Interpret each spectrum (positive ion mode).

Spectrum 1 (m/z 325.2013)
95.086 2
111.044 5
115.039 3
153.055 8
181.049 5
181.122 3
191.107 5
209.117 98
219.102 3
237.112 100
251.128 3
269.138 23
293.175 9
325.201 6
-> Likely formula C18H28O5 ([M+H]+, ion C18H29O5+). Estimated probability 0.84. Retention 10.1 min.
Peak formulas, by exact mass: 325.201: C18H29O5+ (precursor) | 293.175: C17H25O4+ loss of CH4O | 269.138: C14H21O5+ loss of C4H8 | 237.112: C13H17O4+ loss of C5H12O | 209.117: C12H17O3+ loss of C6H12O2 | 191.107: C12H15O2+ loss of C6H14O3 | 181.049: C9H9O4+ loss of C9H20O | 153.055: C8H9O3+ loss of C10H20O2 | 111.044: C6H7O2+

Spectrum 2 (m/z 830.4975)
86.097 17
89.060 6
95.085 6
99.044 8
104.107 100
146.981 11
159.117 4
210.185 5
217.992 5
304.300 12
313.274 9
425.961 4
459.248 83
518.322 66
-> Low-mass fragments fit 104.107 C5H14NO+, 99.044 C5H7O2+, 95.085 C7H11+, 89.060 C4H9O2+, 86.097 C5H12N+. Often a marker: 104.107 (choline), 86.097 (leucine or isoleucine immonium); isomers are possible. Retention 10.3 min.

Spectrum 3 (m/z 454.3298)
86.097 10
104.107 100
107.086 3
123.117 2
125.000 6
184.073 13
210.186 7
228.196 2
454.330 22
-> Likely the lipid LPC O-14:0 (C22H48NO6P, [M+H]+). Estimated probability 0.78. Retention 9.9 min.
Peak formulas, by exact mass: 454.330: C22H49NO6P+ (precursor) | 210.186: C13H24NO+ | 184.073: C5H15NO4P+ | 125.000: C2H6O4P+ | 104.107: C5H14NO+ | 86.097: C5H12N+

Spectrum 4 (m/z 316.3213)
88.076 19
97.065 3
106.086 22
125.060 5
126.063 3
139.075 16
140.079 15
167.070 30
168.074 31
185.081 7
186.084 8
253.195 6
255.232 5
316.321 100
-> The ion is C19H42NO2+. This scan alone may not settle the call. Retention 10.0 min.

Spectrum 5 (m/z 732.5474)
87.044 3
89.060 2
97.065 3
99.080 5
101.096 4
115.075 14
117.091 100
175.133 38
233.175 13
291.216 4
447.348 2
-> Likely PPG (12), CC(O)COC(C)COC(C)COC(C)COC(C)COC(C)COC(C)COC(C)COC(C)COC(C)COC(C)COC(C)CO (C36H74O13, [M+NH4]+). Estimated probability 0.89. Retention 9.9 min.
Peak formulas, by exact mass: 291.216: C15H31O5+ | 233.175: C12H25O4+ | 175.133: C9H19O3+ | 117.091: C6H13O2+ | 115.075: C6H11O2+ | 99.080: C6H11O+
Candidates for C36H74O13 [M+NH4]+, with the chance of each: PPG (12), CC(O)COC(C)COC(C)COC(C)COC(C)COC(C)COC(C)COC(C)COC(C)COC(C)COC(C)COC(C)CO: 0.89 | other: 0.11

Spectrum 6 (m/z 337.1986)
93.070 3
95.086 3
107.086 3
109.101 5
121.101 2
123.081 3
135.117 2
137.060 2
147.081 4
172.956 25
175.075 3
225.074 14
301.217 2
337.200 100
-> Likely formula C17H30O5 ([M+Na]+, ion C17H30NaO5+). This ion alone may not settle the call. Estimated probability 0.82. Retention 10.1 min.
Peak formulas, by exact mass: 337.200: C17H30NaO5+ (precursor) | 225.074: C9H14NaO5+ loss of C8H16 | 175.075: C11H11O2+ loss of C6H19NaO3 | 147.081: C10H11O+ loss of C7H19NaO4 | 137.060: C8H9O2+ | 135.117: C10H15+ | 123.081: C8H11O+ | 121.101: C9H13+ | 109.101: C8H13+ | 107.086: C8H11+ | 95.086: C7H11+ | 93.070: C7H9+

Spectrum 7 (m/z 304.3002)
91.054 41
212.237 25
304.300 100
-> [M]+ of C21H38N: Benzododecinium, CCCCCCCCCCCC[N+](C)(C)Cc1ccccc1, or an isomer much like it. Likely class: Benzene and substituted derivatives. Estimated probability 0.97. Retention 10.3 min.
Peak formulas, by exact mass: 304.300: C21H38N+ (precursor) | 212.237: C14H30N+ loss of C7H8 | 91.054: C7H7+
Candidates for C21H38N [M]+, with the chance of each: Benzododecinium, CCCCCCCCCCCC[N+](C)(C)Cc1ccccc1: 0.97 | other: 0.03

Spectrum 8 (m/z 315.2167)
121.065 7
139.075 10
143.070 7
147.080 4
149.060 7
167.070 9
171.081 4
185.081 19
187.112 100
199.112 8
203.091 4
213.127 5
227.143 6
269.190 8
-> The ion is C17H31O5+. This scan alone may not settle the call. Some main peaks are unassigned, so the spectrum may be mixed. Retention 10.1 min.

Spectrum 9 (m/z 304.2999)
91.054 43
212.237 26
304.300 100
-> [M]+ of C21H38N: Benzododecinium, CCCCCCCCCCCC[N+](C)(C)Cc1ccccc1, or an isomer much like it. Likely class: Benzene and substituted derivatives. Estimated probability 0.97. Retention 10.2 min.
Peak formulas, by exact mass: 304.300: C21H38N+ (precursor) | 212.237: C14H30N+ loss of C7H8 | 91.054: C7H7+
Candidates for C21H38N [M]+, with the chance of each: Benzododecinium, CCCCCCCCCCCC[N+](C)(C)Cc1ccccc1: 0.97 | other: 0.03

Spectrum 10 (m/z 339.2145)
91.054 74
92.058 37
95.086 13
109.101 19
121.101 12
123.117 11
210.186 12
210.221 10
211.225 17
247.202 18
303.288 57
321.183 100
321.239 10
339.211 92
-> The ion is C17H32NaO5+. This ion alone may not settle the call. Retention 10.0 min.

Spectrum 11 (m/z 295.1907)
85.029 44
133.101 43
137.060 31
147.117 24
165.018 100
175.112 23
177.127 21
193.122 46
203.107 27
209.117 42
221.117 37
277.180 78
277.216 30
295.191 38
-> Likely formula C17H26O4 ([M+H]+, ion C17H27O4+). Estimated probability 0.79. Retention 10.0 min.
Peak formulas, by exact mass: 295.191: C17H27O4+ (precursor) | 277.180: C17H25O3+ loss of H2O | 221.117: C13H17O3+ loss of C4H10O | 209.117: C12H17O3+ loss of C5H10O | 193.122: C12H17O2+ loss of C5H10O2 | 177.127: C12H17O+ loss of C5H10O3 | 175.112: C12H15O+ loss of C5H12O3 | 147.117: C11H15+ loss of C6H12O4 | 137.060: C8H9O2+ loss of C9H18O2 | 133.101: C10H13+ loss of C7H14O4 | 85.029: C4H5O2+

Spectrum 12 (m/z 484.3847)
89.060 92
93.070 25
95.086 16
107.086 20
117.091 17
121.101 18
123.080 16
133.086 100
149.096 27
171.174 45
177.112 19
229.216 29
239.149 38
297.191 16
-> Tentatively CCCCCCCCCCOCCOCCOCCOCCOCCOCCOCCO or a related isomer (C24H50O8, [M+NH4]+). Likely class: Organooxygen compounds. Estimated probability 0.52. Retention 10.3 min.
Peak formulas, by exact mass: 297.191: C13H29O7+ loss of C11H25NO | 239.149: C10H23O6+ | 229.216: C14H29O2+ | 177.112: C8H17O4+ | 171.174: C11H23O+ | 149.096: C10H13O+ | 133.086: C6H13O3+ | 123.080: C8H11O+ | 121.101: C9H13+ | 117.091: C6H13O2+ | 107.086: C8H11+ | 95.086: C7H11+ | 93.070: C7H9+ | 89.060: C4H9O2+
Candidates for C24H50O8 [M+NH4]+, with the chance of each: CCCCCCCCCCOCCOCCOCCOCCOCCOCCOCCO: 0.16 | CCCCCCCCOCC(C)OCC(C)OCCOCCOCCOCCOCCO (in silico): 0.06 | other: 0.78

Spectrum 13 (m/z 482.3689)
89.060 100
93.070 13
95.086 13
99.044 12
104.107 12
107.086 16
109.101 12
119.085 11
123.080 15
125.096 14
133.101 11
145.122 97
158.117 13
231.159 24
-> Likely formula C24H48O8 ([M+NH4]+, ion C24H52NO8+). Estimated probability 0.81. Retention 10.2 min.
Peak formulas, by exact mass: 231.159: C12H23O4+ | 158.117: C8H16NO2+ | 145.122: C8H17O2+ | 133.101: C10H13+ | 125.096: C8H13O+ | 123.080: C8H11O+ | 119.085: C9H11+ | 109.101: C8H13+ | 107.086: C8H11+ | 99.044: C5H7O2+ | 95.086: C7H11+ | 93.070: C7H9+ | 89.060: C4H9O2+

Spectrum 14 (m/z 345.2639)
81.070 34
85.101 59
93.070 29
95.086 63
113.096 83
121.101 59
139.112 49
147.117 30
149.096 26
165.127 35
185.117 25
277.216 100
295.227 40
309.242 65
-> A weak lead: FA 18:1;O3 methyl ester, C19H36O5, [M+H]+. Estimated probability 0.54. Retention 10.1 min.
Peak formulas, by exact mass: 309.242: C19H33O3+ loss of 2 H2O | 295.227: C18H31O3+ loss of CH6O2 | 277.216: C18H29O2+ loss of CH8O3 | 185.117: C10H17O3+ loss of C9H20O2 | 165.127: C11H17O+ loss of C8H20O4 | 149.096: C10H13O+ loss of C9H24O4 | 147.117: C11H15+ loss of C8H22O5 | 139.112: C9H15O+ | 121.101: C9H13+ | 113.096: C7H13O+ | 95.086: C7H11+ | 93.070: C7H9+ | 85.101: C6H13+ | 81.070: C6H9+

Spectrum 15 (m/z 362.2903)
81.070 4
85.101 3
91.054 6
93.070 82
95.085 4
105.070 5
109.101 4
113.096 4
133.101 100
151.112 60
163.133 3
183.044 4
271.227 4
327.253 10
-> Likely formula C19H36O5 ([M+NH4]+, ion C19H40NO5+). Estimated probability 0.74. Retention 10.1 min.
Peak formulas, by exact mass: 327.253: C19H35O4+ loss of H2O + NH3 | 151.112: C10H15O+ | 133.101: C10H13+ | 105.070: C8H9+ | 93.070: C7H9+ | 91.054: C7H7+ | 81.070: C6H9+

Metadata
Instrument: Q Exactive
Study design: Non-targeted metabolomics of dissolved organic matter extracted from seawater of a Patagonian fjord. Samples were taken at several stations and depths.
Run type: blank
Dataset: DOM - Patagonia Fjord
Accession: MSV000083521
